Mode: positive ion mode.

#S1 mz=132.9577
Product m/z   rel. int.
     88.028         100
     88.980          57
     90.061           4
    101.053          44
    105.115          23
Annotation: Likely inorganic or metal-containing ion. This scan alone may not settle the call. Confidence 0.73. Eluted at 593 s.

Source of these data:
Source: Homo sapiens
Acquired on: LTQ Orbitrap Velos (Thermo Scientific)
This injection: material: maternal plasma
Project: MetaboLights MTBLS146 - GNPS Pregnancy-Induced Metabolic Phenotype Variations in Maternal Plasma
